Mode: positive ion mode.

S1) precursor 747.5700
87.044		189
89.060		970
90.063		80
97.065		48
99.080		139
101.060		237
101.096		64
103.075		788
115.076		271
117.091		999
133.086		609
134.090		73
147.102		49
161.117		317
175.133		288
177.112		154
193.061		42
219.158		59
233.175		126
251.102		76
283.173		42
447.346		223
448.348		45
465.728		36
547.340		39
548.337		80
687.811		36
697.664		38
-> Small ions: 161.117 C8H17O3+, 133.086 C6H13O3+, 117.091 C6H13O2+, 115.076 C6H11O2+, 103.075 C5H11O2+, 101.096 C6H13O+, 101.060 C5H9O2+, 99.080 C6H11O+, 89.060 C4H9O2+, 87.044 C4H7O2+. No confident formula. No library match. Eluted at 11.0 min.

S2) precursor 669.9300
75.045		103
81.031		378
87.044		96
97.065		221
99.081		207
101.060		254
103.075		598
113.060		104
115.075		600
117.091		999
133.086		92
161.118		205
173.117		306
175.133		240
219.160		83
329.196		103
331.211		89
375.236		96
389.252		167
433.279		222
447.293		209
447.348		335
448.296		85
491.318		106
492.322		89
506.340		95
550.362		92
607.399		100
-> Small ions: 173.117 C9H17O3+, 161.118 C8H17O3+, 133.086 C6H13O3+, 117.091 C6H13O2+, 115.075 C6H11O2+, 113.060 C6H9O2+, 103.075 C5H11O2+, 101.060 C5H9O2+, 99.081 C6H11O+, 97.065 C6H9O+, 87.044 C4H7O2+, 75.045 C3H7O2+. No confident formula. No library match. Eluted at 10.8 min.

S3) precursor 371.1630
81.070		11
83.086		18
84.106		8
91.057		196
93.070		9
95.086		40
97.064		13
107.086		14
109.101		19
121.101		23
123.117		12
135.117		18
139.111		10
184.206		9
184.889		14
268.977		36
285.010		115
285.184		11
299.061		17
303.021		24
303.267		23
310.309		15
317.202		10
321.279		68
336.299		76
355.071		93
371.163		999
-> Ion formula probably C25H23O3+. May be an in-source fragment. Eluted at 10.9 min.

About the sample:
Species: Pseudo-nitzschia subpacifica
Mass spectrometer: Q-Exactive
Sample: extract: filtered (DOM); material: culture dissolved organic matter
Project: Pseudonitzschia Metabolomes
Keywords: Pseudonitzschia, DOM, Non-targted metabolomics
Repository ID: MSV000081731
